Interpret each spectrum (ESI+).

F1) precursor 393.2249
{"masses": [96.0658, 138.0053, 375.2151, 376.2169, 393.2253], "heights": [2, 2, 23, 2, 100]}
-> Likely formula C20H34O6 ([M+Na]+, ion C20H34NaO6+). Retention time: 3.9 min.
Peak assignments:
393.2253 = C20H34NaO6+ (precursor)
375.2151 = C20H32NaO5+ loss of H2O
Structure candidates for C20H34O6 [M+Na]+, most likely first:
6-keto-PGF1a, CCCCCC(O)C=CC1C(O)CC(O)C1CC(=O)CCCCC(=O)O 0.38
CCCCCC(O)C=CC1OC(C(O)CC=CCCCC(=O)O)CC1O 0.14
CC1(O)CC23CC1CCC2C(C)(O)C1CC(O)C(C)(C)C1(O)C(O)C3O 0.11
not listed 0.37

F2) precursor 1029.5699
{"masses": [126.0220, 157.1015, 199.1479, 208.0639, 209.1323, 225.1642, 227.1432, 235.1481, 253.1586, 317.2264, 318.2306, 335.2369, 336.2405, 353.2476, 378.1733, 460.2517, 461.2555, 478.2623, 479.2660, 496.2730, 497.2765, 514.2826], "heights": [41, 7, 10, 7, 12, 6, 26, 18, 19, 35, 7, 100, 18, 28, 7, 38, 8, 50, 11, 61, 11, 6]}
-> Best ion formula, uncertain: C52H87N2O14S2+. The selected precursor is its M+2 isotope peak. Retention time: 3.8 min.

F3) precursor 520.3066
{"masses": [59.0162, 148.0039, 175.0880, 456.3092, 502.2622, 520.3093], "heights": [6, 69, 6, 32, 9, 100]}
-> Best ion formula, uncertain: C27H47NNaO5S+. A better scan would help confirm this. Retention time: 4.4 min.
Peak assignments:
520.3093 = C27H47NNaO5S+ (precursor)
456.3092 = C26H43NNaO4+ loss of CH4OS

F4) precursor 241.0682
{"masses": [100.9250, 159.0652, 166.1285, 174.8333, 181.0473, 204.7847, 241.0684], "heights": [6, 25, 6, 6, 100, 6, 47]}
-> [M+Na]+ of C9H14O6; best candidate, uncertain: triacetin, CC(=O)OCC(COC(C)=O)OC(C)=O. Retention time: 4.1 min.
Peak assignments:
241.0684 = C9H14NaO6+ (precursor)
181.0473 = C7H10NaO4+ loss of C2H4O2
159.0652 = C7H11O4+ loss of C2H3NaO2
Structure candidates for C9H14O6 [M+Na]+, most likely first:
triacetin, CC(=O)OCC(COC(C)=O)OC(C)=O 0.55
dimethyl 3-acetyloxypentanedioate, COC(=O)CC(CC(=O)OC)OC(C)=O 0.04
not listed 0.41

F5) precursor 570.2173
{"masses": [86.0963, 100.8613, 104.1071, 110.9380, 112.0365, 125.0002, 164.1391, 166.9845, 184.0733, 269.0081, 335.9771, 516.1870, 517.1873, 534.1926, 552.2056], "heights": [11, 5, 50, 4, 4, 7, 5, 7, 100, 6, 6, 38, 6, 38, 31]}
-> Precursor loses 3 H2O to 516.1870. Fragments with one fitting formula: 104.1071 C5H14NO+, 86.0963 C5H12N+. Commonly read as 104.1071 (choline), though other structures fit. No formula scored well. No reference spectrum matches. Retention time: 3.7 min.

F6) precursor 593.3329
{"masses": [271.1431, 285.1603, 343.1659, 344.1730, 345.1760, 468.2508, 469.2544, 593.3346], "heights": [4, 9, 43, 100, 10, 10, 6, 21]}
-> Likely formula C33H44N4O6 ([M+H]+, ion C33H45N4O6+). Retention time: 3.9 min.
Peak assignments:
593.3346 = C33H45N4O6+ (precursor)
468.2508 = C26H34N3O5+
344.1730 = C19H24N2O4+•
343.1659 = C19H23N2O4+
285.1603 = C17H21N2O2+
Structure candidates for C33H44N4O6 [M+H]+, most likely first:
CCC1=C(C)C(Cc2[nH]c(C=C3N=C(CC4NC(=O)C(C)C4CC)C(C)=C3CCC(=O)O)c(CCC(=O)O)c2C)NC1=O (in silico) 0.16
not listed 0.84

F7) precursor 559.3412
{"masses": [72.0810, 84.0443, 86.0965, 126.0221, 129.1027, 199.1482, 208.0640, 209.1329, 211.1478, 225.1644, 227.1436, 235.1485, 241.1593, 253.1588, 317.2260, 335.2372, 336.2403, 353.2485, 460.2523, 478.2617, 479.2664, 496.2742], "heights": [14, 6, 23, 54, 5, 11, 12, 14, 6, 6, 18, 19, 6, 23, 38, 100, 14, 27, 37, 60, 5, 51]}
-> Fragments with one fitting formula: 129.1027 C6H13N2O+, 86.0965 C5H12N+, 84.0443 C4H6NO+, 72.0810 C4H10N+. Commonly read as 86.0965 (leucine or isoleucine immonium), though other structures fit. Formula candidates: C28H51N2O7S+ (score 0.11, explains 100%). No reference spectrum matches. Retention time: 3.8 min.

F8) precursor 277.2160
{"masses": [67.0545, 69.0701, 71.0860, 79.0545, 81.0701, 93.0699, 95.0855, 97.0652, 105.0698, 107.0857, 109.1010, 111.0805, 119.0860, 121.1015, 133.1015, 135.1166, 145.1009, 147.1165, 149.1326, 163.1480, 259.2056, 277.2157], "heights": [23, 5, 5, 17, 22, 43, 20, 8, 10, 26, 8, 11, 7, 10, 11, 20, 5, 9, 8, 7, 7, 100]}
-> A weak lead: FA 18:3;O, C18H30O3, [M+H-H2O]+. Retention time: 4.4 min.
Peak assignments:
277.2157 = C18H29O2+ (precursor)
259.2056 = C18H27O+ loss of H2O
163.1480 = C12H19+
149.1326 = C11H17+
147.1165 = C11H15+
145.1009 = C11H13+
135.1166 = C10H15+
133.1015 = C10H13+
121.1015 = C9H13+
119.0860 = C9H11+
111.0805 = C7H11O+
109.1010 = C8H13+
107.0857 = C8H11+
105.0698 = C8H9+
97.0652 = C6H9O+
95.0855 = C7H11+
93.0699 = C7H9+
81.0701 = C6H9+
79.0545 = C6H7+
71.0860 = C5H11+
69.0701 = C5H9+
67.0545 = C5H7+

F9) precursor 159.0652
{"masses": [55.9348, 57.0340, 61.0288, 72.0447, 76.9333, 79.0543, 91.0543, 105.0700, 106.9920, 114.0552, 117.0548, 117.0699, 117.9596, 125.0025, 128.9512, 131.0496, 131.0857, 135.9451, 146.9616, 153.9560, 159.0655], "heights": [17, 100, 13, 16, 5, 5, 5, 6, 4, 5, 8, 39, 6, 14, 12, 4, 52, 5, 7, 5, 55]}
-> Ion formula C7H11O4+; adduct and structure open. May be an in-source fragment. Retention time: 4.1 min.

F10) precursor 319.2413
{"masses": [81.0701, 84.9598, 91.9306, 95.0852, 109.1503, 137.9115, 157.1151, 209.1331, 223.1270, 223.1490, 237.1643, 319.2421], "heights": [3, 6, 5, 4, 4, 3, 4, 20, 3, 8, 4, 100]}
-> Best ion formula, uncertain: C24H31+. A better scan would help confirm this. Retention time: 3.7 min.
Peak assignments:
319.2421 = C24H31+ (precursor)
237.1643 = C18H21+ loss of C6H10
223.1490 = C17H19+ loss of C7H12
209.1331 = C16H17+
95.0852 = C7H11+
81.0701 = C6H9+

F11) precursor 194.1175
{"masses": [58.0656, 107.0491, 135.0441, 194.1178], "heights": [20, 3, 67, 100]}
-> [M]+ of C11H16NO2; best candidate, uncertain: (4-carboxyphenyl)methyl-trimethylazanium, C[N+](C)(C)Cc1ccc(C(=O)O)cc1. Retention time: 4.1 min.
Peak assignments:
194.1178 = C11H16NO2+ (precursor)
135.0441 = C8H7O2+ loss of C3H9N
107.0491 = C7H7O+ loss of C4H9NO
58.0656 = C3H8N+
Structure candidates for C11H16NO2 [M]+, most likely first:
(4-carboxyphenyl)methyl-trimethylazanium, C[N+](C)(C)Cc1ccc(C(=O)O)cc1 0.58
(3-carboxyphenyl)methyl-trimethylazanium, C[N+](C)(C)Cc1cccc(C(=O)O)c1 0.06
not listed 0.36

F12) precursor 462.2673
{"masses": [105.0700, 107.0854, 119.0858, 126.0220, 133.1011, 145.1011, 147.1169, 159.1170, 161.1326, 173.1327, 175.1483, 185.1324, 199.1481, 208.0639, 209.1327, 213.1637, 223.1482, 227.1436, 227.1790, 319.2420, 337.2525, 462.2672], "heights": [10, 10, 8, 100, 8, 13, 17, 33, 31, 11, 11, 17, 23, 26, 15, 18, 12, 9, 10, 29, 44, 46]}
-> Best ion formula, uncertain: C26H40NO4S+. Retention time: 3.9 min.
Peak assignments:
462.2672 = C26H40NO4S+ (precursor)
337.2525 = C24H33O+
319.2420 = C24H31+
227.1790 = C17H23+
227.1436 = C16H19O+
223.1482 = C17H19+
213.1637 = C16H21+
209.1327 = C16H17+
208.0639 = C7H14NO4S+
199.1481 = C15H19+
185.1324 = C14H17+
175.1483 = C13H19+
173.1327 = C13H17+
161.1326 = C12H17+
159.1170 = C12H15+
147.1169 = C11H15+
145.1011 = C11H13+
133.1011 = C10H13+
126.0220 = C2H8NO3S+
119.0858 = C9H11+
107.0854 = C8H11+
105.0700 = C8H9+

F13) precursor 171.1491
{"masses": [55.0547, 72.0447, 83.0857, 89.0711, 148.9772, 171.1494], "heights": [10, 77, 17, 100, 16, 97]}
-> Likely formula C9H18N2O ([M+H]+, ion C9H19N2O+). Retention time: 4.2 min.
Peak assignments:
171.1494 = C9H19N2O+ (precursor)
89.0711 = C3H9N2O+ loss of C6H10
83.0857 = C6H11+ loss of C3H8N2O
72.0447 = C3H6NO+ loss of C6H13N
55.0547 = C4H7+
Structure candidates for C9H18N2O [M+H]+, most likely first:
3-Cyclohexyl-1,1-dimethylurea, CN(C)C(=O)NC1CCCCC1 0.28
not listed 0.72

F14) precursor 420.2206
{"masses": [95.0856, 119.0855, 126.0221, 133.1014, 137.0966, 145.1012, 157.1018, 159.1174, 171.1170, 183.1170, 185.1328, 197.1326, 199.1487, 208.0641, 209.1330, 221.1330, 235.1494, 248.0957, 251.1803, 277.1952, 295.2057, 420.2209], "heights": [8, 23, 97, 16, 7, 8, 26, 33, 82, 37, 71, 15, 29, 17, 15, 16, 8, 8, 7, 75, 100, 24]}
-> Formula candidates: C23H34NO4S+ (score 0.87, explains 97%). If right, neutral C23H33NO4S, [M+H]+. If C23H34NO4S+: peaks explained: 295.2057 C21H27O+, 277.1952 C21H25+, 251.1803 C19H23+, 248.0957 C10H18NO4S+, 221.1330 C17H17+, 209.1330 C16H17+, 208.0641 C7H14NO4S+, 199.1487 C15H19+, 197.1326 C15H17+, 185.1328 C14H17+, 183.1170 C14H15+, 171.1170 C13H15+, 159.1174 C12H15+, 157.1018 C12H13+, 145.1012 C11H13+, 137.0966 C9H13O+, 133.1014 C10H13+, 126.0221 C2H8NO3S+, 119.0855 C9H11+, 95.0856 C7H11+. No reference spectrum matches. Retention time: 4.2 min.

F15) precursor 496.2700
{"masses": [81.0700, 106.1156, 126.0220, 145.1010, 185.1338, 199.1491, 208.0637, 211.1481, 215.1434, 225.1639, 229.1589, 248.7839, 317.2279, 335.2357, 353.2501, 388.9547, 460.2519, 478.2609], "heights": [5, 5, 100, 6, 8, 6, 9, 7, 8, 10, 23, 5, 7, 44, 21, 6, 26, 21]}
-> [M+H-H2O]+ of C26H43NO7S; probably CC(CCC(=O)NCCS(=O)(=O)O)C1CCC2C3C(O)CC4CC(=O)CCC4(C)C3CC(O)C12C or a near isomer. Retention time: 4.2 min.
Peak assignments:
478.2609 = C26H40NO5S+ loss of H2O
460.2519 = C26H38NO4S+ loss of 2 H2O
353.2501 = C21H37O2S+
317.2279 = C24H29+
229.1589 = C16H21O+
225.1639 = C17H21+
215.1434 = C15H19O+
211.1481 = C16H19+
208.0637 = C7H14NO4S+
199.1491 = C15H19+
145.1010 = C11H13+
126.0220 = C2H8NO3S+
81.0700 = C6H9+
Structure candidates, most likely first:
CC(CCC(=O)NCCS(=O)(=O)O)C1CCC2C3C(O)CC4CC(=O)CCC4(C)C3CC(O)C12C as [M+H-H2O]+ 0.19
CC(CCC(=O)NCCS(=O)(=O)O)C1CCC2C3CCC4CC(=O)CCC4(C)C3=CC(O)C12C as [M+H]+ (in silico) 0.11
not listed 0.70

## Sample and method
Sample origin: Mus musculus
Instrument: Q Exactive
Preparation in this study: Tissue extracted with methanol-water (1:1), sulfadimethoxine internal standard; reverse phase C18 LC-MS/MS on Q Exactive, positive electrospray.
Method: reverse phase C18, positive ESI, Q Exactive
Extract: methanol-water (1:1)
Data set: ABX 3D Mouse Plates 1-16
Repository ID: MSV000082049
